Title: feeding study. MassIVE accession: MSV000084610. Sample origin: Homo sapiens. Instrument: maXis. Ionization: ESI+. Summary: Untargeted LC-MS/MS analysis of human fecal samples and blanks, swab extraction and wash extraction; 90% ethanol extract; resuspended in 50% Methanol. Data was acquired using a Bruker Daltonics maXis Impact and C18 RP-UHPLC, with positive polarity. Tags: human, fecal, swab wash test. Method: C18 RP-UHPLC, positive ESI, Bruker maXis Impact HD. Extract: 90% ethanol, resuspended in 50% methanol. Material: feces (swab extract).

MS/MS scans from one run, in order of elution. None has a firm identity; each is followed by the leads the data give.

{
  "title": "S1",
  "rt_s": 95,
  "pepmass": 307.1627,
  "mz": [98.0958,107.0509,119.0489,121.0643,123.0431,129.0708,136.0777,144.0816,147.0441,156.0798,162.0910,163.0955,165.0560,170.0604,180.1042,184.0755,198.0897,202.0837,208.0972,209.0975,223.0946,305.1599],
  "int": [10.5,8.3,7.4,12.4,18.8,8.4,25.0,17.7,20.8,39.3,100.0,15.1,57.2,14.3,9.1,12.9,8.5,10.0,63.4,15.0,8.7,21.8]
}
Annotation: Fragments with one fitting formula: 98.0958 C6H12N+. No confident formula. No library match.

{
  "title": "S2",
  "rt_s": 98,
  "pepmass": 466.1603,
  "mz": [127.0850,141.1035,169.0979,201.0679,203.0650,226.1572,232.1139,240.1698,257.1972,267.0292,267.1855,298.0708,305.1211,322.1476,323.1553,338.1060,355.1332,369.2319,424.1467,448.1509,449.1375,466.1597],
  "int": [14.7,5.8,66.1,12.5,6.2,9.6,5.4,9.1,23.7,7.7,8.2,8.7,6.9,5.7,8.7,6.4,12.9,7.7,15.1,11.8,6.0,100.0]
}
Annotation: Mass differences fit H2O to 448.1509. Fragments with one fitting formula: 141.1035 C7H13N2O+. Ranked ion formulas (unconfirmed): C19H29N3NaO7S+, score 0.13. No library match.

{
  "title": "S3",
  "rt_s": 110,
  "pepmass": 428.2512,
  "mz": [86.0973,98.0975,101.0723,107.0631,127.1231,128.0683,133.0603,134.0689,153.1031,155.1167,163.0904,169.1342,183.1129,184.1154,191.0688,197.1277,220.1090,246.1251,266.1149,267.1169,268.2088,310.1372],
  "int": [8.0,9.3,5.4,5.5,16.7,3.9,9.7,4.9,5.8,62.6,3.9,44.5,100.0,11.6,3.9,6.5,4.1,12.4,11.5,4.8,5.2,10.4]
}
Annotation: Likely formula C19H33N5O6 ([M+H]+, ion C19H34N5O6+). Estimated probability 0.86.
Peak formulas, by exact mass: 86.0973: C5H12N+; 98.0975: C6H12N+; 127.1231: C7H15N2+; 133.0603: C4H9N2O3+; 153.1031: C8H13N2O+; 169.1342: C9H17N2O+; 183.1129: C9H15N2O2+; 197.1277: C10H17N2O2+; 220.1090: C11H14N3O2+; 310.1372: C14H20N3O5+

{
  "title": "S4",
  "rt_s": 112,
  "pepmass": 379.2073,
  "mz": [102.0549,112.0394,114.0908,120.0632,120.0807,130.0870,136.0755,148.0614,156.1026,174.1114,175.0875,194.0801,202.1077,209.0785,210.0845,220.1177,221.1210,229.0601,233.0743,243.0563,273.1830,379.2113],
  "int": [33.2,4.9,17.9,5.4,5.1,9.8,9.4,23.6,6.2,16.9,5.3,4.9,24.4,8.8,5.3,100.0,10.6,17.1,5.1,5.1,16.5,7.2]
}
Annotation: Fragments with one fitting formula: 156.1026 C8H14NO2+, 130.0870 C6H12NO2+, 120.0807 C8H10N+, 102.0549 C4H8NO2+. Ranked ion formulas (unconfirmed): C16H31N2O8+, score 0.14. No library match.

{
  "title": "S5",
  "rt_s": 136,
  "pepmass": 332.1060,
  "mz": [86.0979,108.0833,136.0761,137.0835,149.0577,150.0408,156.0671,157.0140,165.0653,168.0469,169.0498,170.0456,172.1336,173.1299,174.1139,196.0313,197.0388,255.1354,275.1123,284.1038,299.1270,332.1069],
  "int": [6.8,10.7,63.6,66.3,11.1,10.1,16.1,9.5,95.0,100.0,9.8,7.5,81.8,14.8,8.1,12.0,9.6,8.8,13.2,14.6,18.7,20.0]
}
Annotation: Likely formula C16H17N3O3S ([M+H]+, ion C16H18N3O3S+). Estimated probability 0.83.
Peak formulas, by exact mass: 136.0761: C8H10NO+; 165.0653: C8H9N2O2+; 168.0469: C8H10NOS+; 197.0388: C8H9N2O2S+; 284.1038: C15H14N3O3+; 332.1069: C16H18N3O3S+ precursor
Ranked candidates for C16H17N3O3S [M+H]+: COc1ccc2nc(SCc3[nH]cc(C)c(=O)c3C)[nH]c2c1O (in silico), p=0.14; other, p=0.86

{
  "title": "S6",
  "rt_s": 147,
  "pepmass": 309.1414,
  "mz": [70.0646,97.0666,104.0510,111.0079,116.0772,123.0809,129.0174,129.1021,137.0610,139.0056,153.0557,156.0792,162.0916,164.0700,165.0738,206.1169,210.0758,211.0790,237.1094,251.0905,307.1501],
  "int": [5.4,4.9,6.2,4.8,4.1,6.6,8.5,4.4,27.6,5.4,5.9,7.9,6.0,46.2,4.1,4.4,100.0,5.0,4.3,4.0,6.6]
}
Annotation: Likely formula C15H20N2O5 ([M+H]+, ion C15H21N2O5+). Estimated probability 0.82.
Peak formulas, by exact mass: 70.0646: C4H8N+; 111.0079: C5H3O3+; 123.0809: C8H11O+; 129.0174: C5H5O4+; 129.1021: C6H13N2O+; 153.0557: C8H9O3+; 162.0916: C10H12NO+; 164.0700: C9H10NO2+; 206.1169: C12H16NO2+; 210.0758: C10H12NO4+

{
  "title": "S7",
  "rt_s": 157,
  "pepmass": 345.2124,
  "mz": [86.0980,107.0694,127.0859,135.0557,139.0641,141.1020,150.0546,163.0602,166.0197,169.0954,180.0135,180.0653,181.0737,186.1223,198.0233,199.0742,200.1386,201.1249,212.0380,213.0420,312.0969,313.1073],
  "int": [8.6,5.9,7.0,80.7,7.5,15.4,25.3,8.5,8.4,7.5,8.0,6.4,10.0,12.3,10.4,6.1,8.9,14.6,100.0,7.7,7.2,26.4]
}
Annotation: Likely formula C15H28N4O5 ([M+H]+, ion C15H29N4O5+). This scan alone may not settle the call. Estimated probability 0.90.
Peak formulas, by exact mass: 107.0694: C4H11O3+; 127.0859: C6H11N2O+; 135.0557: C7H7N2O+; 141.1020: C7H13N2O+; 150.0546: C8H8NO2+; 180.0653: C9H10NO3+; 186.1223: C8H16N3O2+; 200.1386: C9H18N3O2+; 201.1249: C9H17N2O3+
Ranked candidates for C15H28N4O5 [M+H]+: Asn-Val-Leu, CC(C)CC(NC(=O)C(NC(=O)C(N)CC(N)=O)C(C)C)C(=O)O, p=0.17; Asn-Val-Ile, CCC(C)C(NC(=O)C(NC(=O)C(N)CC(N)=O)C(C)C)C(=O)O, p=0.05; other, p=0.78

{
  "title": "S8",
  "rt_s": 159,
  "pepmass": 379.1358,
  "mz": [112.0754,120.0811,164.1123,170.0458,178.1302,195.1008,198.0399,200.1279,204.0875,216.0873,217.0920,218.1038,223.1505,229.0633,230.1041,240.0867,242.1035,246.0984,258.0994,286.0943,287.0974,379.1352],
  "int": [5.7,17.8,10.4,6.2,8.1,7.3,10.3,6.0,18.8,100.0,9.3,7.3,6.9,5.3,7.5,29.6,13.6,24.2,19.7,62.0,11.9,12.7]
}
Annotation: Likely formula C15H18N6O6 ([M+H]+, ion C15H19N6O6+). Estimated probability 0.87.
Peak formulas, by exact mass: 112.0754: C6H10NO+; 120.0811: C8H10N+; 195.1008: C11H15O3+; 258.0994: C12H12N5O2+; 286.0943: C13H12N5O3+; 379.1352: C15H19N6O6+ precursor
Ranked candidates for C15H18N6O6 [M+H]+: COC(=O)NC(C(=O)O)C(O)Cc1c(C)nc2n(C)c3nc[nH]c3c(=O)n12 (in silico), p=0.22; other, p=0.78

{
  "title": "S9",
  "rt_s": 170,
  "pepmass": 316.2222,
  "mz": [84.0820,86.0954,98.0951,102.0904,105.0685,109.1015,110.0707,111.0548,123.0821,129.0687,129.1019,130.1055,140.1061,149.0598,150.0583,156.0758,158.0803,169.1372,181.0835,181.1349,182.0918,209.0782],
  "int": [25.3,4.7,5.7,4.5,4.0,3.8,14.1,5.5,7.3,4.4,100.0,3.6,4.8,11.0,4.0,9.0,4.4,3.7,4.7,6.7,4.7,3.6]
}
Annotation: Fragments with one fitting formula: 98.0951 C6H12N+, 84.0820 C5H10N+. Possible markers: 84.0820 (lysine or pipecolate immonium). Ranked ion formulas (unconfirmed): C15H30N3O4+, score 0.15. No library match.

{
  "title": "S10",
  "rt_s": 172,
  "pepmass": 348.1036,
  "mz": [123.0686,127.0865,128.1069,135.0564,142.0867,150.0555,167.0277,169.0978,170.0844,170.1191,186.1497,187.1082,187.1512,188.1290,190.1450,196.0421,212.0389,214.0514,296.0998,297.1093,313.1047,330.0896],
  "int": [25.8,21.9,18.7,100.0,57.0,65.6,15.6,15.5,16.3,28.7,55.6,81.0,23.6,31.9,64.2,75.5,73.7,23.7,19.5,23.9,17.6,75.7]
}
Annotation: Ion formula probably C16H18N3O4S+. This scan alone may not settle the call. Estimated probability 0.70.
Peak formulas, by exact mass: 127.0865: C6H11N2O+; 135.0564: C7H7N2O+; 142.0867: C7H12NO2+; 150.0555: C8H8NO2+; 167.0277: C7H7N2OS+; 169.0978: C8H13N2O2+; 196.0421: C9H10NO2S+; 212.0389: C9H10NO3S+; 214.0514: C12H8NO3+; 330.0896: C16H16N3O3S+

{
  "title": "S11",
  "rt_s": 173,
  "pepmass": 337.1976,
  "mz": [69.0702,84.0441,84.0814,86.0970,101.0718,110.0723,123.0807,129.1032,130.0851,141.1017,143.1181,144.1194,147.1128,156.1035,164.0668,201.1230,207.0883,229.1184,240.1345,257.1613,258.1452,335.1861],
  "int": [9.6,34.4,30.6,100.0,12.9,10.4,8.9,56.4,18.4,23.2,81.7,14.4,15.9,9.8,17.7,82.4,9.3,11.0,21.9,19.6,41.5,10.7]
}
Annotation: Fragments with one fitting formula: 129.1032 C6H13N2O+, 101.0718 C4H9N2O+, 86.0970 C5H12N+, 84.0814 C5H10N+, 84.0441 C4H6NO+, 69.0702 C5H9+. Possible markers: 86.0970 (leucine or isoleucine immonium), 84.0814 (lysine or pipecolate immonium), 84.0441 (glutamate or glutamine fragment). Ranked ion formulas (unconfirmed): C14H29N2O7+, score 0.13. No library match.

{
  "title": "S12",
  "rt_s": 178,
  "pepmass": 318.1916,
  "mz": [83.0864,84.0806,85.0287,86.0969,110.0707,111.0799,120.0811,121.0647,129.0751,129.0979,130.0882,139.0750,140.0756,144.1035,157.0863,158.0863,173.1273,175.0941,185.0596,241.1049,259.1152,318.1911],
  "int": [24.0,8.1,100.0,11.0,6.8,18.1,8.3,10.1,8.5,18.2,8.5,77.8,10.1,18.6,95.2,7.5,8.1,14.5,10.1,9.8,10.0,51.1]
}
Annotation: A weak lead: CAR 8:1;O2, C15H27NO6, [M+H]+. Estimated probability 0.52.
Peak formulas, by exact mass: 83.0864: C6H11+; 84.0806: C5H10N+; 85.0287: C4H5O2+; 86.0969: C5H12N+; 111.0799: C7H11O+; 120.0811: C8H10N+; 121.0647: C8H9O+; 139.0750: C8H11O2+; 157.0863: C8H13O3+; 318.1911: C15H28NO6+ precursor

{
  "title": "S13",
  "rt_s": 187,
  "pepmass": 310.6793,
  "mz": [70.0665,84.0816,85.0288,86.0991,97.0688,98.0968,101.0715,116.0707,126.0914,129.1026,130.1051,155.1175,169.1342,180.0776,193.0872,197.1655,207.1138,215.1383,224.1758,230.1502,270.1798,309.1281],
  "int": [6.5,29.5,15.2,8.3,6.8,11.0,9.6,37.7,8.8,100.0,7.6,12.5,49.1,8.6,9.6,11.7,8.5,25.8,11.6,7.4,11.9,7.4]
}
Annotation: Fragments with one fitting formula: 101.0715 C4H9N2O+, 98.0968 C6H12N+, 85.0288 C4H5O2+, 84.0816 C5H10N+. Possible markers: 84.0816 (lysine or pipecolate immonium). No confident formula. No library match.

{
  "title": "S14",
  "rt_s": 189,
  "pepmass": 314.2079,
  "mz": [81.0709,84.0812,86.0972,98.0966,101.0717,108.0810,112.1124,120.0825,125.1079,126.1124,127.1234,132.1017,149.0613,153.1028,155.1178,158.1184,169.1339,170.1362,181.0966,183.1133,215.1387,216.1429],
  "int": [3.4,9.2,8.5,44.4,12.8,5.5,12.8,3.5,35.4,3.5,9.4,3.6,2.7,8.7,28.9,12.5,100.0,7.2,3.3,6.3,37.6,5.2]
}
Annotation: Fragments with one fitting formula: 158.1184 C8H16NO2+, 127.1234 C7H15N2+, 125.1079 C7H13N2+, 112.1124 C7H14N+, 108.0810 C7H10N+, 101.0717 C4H9N2O+, 98.0966 C6H12N+, 86.0972 C5H12N+, 84.0812 C5H10N+. Ranked ion formulas (unconfirmed): C15H28N3O4+, score 0.34. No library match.

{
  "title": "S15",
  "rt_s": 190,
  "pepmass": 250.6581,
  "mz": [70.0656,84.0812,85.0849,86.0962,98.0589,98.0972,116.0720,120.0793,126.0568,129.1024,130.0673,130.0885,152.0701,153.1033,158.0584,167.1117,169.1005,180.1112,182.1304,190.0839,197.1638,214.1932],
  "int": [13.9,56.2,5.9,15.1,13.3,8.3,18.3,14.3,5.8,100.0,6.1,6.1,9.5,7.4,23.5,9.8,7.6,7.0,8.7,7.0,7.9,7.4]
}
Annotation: No confident formula. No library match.

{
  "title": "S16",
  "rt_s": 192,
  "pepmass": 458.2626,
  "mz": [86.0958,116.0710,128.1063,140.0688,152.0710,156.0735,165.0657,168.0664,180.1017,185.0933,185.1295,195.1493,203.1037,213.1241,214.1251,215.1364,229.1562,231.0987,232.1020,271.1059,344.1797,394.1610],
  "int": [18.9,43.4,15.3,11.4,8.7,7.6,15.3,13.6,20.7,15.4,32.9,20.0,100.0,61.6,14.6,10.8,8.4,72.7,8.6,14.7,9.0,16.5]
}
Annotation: Fragments with one fitting formula: 116.0710 C5H10NO2+, 86.0958 C5H12N+. Possible markers: 86.0958 (leucine or isoleucine immonium). No confident formula. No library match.

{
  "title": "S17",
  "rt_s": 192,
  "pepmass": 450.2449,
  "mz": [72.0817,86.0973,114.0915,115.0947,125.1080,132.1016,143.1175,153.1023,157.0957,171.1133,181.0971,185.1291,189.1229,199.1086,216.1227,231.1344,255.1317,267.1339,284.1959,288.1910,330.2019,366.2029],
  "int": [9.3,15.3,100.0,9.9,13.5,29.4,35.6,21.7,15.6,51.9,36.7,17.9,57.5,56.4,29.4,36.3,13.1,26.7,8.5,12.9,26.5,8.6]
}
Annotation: Mass differences fit C6H10O5 to 288.1910. Fragments with one fitting formula: 125.1080 C7H13N2+, 86.0973 C5H12N+, 72.0817 C4H10N+. Possible markers: 86.0973 (leucine or isoleucine immonium). No confident formula. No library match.

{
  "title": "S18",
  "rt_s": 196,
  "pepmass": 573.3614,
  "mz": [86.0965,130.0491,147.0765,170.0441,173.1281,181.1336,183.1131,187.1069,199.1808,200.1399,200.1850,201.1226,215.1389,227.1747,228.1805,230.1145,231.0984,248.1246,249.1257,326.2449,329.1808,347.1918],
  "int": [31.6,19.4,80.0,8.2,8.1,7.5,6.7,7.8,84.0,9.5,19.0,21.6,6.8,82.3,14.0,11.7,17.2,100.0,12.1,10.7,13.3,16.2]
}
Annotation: Tentatively CCC(C)C(NC(=O)C(N)CC(C)C)C(=O)NC(C(=O)NC(C(=O)NC(CCC(N)=O)C(=O)O)C(C)O)C(C)C or a related isomer (C26H48N6O8, [M+H]+). Estimated probability 0.52.
Peak formulas, by exact mass: 86.0965: C5H12N+; 130.0491: C5H8NO3+; 147.0765: C5H11N2O3+; 170.0441: C7H8NO4+; 173.1281: C8H17N2O2+; 181.1336: C10H17N2O+; 183.1131: C9H15N2O2+; 187.1069: C8H15N2O3+; 199.1808: C11H23N2O+; 200.1399: C9H18N3O2+; 201.1226: C9H17N2O3+; 215.1389: C10H19N2O3+; 227.1747: C12H23N2O2+; 230.1145: C9H16N3O4+; 248.1246: C9H18N3O5+; 326.2449: C17H32N3O3+; 329.1808: C14H25N4O5+; 347.1918: C14H27N4O6+
Ranked candidates for C26H48N6O8 [M+H]+: CCC(C)C(NC(=O)C(N)CC(C)C)C(=O)NC(C(=O)NC(C(=O)NC(CCC(N)=O)C(=O)O)C(C)O)C(C)C, p=0.25; other, p=0.75

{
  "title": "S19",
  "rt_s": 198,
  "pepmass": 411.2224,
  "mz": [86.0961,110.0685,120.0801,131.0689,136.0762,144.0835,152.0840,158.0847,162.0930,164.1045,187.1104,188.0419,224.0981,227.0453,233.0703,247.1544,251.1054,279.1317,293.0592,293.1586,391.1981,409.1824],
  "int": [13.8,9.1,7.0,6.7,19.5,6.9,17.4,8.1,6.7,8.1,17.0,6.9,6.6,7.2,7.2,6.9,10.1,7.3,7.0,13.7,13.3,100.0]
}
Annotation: Fragments with one fitting formula: 86.0961 C5H12N+. No confident formula. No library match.

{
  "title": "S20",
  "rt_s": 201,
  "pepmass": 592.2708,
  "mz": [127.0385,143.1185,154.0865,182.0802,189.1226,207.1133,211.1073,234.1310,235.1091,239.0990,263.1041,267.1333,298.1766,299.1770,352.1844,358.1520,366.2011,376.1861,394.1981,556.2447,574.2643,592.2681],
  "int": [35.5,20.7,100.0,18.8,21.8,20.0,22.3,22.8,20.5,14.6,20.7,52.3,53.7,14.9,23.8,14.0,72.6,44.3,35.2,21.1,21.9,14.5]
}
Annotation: Fragments with one fitting formula: 143.1185 C7H15N2O+. No confident formula. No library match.

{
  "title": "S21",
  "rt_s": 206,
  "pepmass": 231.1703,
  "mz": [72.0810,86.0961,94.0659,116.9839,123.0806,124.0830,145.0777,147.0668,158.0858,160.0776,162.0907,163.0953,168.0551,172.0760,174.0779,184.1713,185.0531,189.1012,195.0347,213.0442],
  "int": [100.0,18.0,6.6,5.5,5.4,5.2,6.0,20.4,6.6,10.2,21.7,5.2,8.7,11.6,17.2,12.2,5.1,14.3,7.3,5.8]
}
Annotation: Likely formula C11H22N2O3 ([M+H]+, ion C11H23N2O3+). Likely class: Carboxylic acids and derivatives. Estimated probability 0.76.
Peak formulas, by exact mass: 72.0810: C4H10N+; 86.0961: C5H12N+; 94.0659: C6H8N+; 123.0806: C8H11O+
Ranked candidates for C11H22N2O3 [M+H]+: Valylleucine, CC(C)CC(NC(=O)C(N)C(C)C)C(=O)O, p=0.13; ValylIsoleucine, CCC(C)C(NC(=O)C(N)C(C)C)C(=O)O, p=0.04; other, p=0.83

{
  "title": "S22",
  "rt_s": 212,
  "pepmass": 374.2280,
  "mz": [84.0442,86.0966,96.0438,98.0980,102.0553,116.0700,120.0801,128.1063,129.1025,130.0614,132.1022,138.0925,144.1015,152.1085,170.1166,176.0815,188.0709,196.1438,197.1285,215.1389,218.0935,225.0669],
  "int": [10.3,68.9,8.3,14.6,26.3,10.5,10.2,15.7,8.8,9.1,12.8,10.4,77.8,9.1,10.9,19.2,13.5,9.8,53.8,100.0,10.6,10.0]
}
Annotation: Ion formula probably C17H32N3O6+. Estimated probability 0.56.
Peak formulas, by exact mass: 84.0442: C4H6NO+; 86.0966: C5H12N+; 96.0438: C5H6NO+; 102.0553: C4H8NO2+; 116.0700: C5H10NO2+; 120.0801: C8H10N+; 128.1063: C7H14NO+; 129.1025: C6H13N2O+; 130.0614: C4H8N3O2+; 132.1022: C6H14NO2+; 138.0925: C8H12NO+; 144.1015: C7H14NO2+; 170.1166: C9H16NO2+; 176.0815: C9H10N3O+; 188.0709: C11H10NO2+; 196.1438: C10H18N3O+; 197.1285: C10H17N2O2+; 215.1389: C10H19N2O3+
Ranked candidates for C17H31N3O6 [M+H]+: Ile-Glu-Ile, CCC(C)C(N)C(=O)NC(CCC(=O)O)C(=O)NC(C(=O)O)C(C)CC, p=0.15; Ile-Glu-Leu, CCC(C)C(N)C(=O)NC(CCC(=O)O)C(=O)NC(CC(C)C)C(=O)O, p=0.07; Leu-Glu-Leu, CC(C)CC(N)C(=O)NC(CCC(=O)O)C(=O)NC(CC(C)C)C(=O)O, p=0.06; Glu-Ile-Leu, CCC(C)C(NC(=O)C(N)CCC(=O)O)C(=O)NC(CC(C)C)C(=O)O, p=0.06; Leu-Glu-Ile, CCC(C)C(NC(=O)C(CCC(=O)O)NC(=O)C(N)CC(C)C)C(=O)O, p=0.05; other, p=0.61
